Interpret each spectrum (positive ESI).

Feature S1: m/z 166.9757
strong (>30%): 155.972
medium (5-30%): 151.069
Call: Reads as inorganic or metal-containing ion. This scan alone may not settle the call. Eluted at 6.3 min.

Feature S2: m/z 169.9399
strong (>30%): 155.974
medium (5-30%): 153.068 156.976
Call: Reads as inorganic or metal-containing ion. Eluted at 6.3 min.

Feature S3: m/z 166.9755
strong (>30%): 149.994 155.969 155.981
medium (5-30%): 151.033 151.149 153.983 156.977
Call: Reads as inorganic or metal-containing ion. Eluted at 6.3 min.

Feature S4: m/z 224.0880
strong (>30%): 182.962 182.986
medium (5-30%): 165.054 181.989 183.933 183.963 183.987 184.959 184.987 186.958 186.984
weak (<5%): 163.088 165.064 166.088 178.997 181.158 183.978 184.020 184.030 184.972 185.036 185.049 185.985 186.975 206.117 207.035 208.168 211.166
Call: Reads as inorganic or metal-containing ion. Eluted at 6.3 min.

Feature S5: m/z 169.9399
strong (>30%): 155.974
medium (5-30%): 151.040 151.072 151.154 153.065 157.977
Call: Reads as inorganic or metal-containing ion. This scan alone may not settle the call. Eluted at 6.3 min.

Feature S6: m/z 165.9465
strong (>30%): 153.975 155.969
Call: Reads as inorganic or metal-containing ion. This scan alone may not settle the call. Eluted at 6.3 min.

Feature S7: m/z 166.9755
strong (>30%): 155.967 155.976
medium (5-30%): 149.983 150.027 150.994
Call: Reads as inorganic or metal-containing ion. This scan alone may not settle the call. Eluted at 6.4 min.

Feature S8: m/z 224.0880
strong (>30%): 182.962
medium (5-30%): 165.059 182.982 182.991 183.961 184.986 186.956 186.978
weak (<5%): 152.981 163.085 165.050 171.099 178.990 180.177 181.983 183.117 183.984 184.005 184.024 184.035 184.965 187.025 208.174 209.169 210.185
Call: Reads as inorganic or metal-containing ion. Eluted at 6.4 min.

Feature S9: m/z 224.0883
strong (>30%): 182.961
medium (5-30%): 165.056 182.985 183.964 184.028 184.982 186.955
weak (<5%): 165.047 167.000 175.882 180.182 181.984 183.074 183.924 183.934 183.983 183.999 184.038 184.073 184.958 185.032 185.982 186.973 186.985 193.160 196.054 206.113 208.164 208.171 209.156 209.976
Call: Reads as inorganic or metal-containing ion. Eluted at 6.4 min.

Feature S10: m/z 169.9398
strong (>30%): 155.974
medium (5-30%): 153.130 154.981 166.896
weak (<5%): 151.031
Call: Reads as inorganic or metal-containing ion. Eluted at 6.4 min.

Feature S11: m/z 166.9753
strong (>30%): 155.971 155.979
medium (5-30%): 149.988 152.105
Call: Reads as inorganic or metal-containing ion. Eluted at 6.4 min.

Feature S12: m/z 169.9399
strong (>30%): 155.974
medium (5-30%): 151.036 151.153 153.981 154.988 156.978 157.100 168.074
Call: Reads as inorganic or metal-containing ion. Eluted at 6.5 min.

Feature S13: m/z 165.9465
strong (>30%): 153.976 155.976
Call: Reads as inorganic or metal-containing ion. This scan alone may not settle the call. Eluted at 6.5 min.

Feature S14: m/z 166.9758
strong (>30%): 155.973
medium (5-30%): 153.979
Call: Reads as inorganic or metal-containing ion. This scan alone may not settle the call. Eluted at 6.5 min.

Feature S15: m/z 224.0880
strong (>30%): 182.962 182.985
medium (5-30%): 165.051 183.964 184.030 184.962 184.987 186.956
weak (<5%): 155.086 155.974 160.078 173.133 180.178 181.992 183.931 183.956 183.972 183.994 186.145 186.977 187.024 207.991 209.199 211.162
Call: Reads as inorganic or metal-containing ion. Eluted at 6.5 min.

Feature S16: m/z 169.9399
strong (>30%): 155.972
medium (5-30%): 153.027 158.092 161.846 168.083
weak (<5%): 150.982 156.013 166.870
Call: Reads as inorganic or metal-containing ion. Eluted at 6.5 min.

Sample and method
Run details: method: UPLC-QTOF DDA MS/MS, 1 uL injection; run type: blank
Title: Zostera 171106 CDWpeak 150-1200mz
Keywords: seagrass
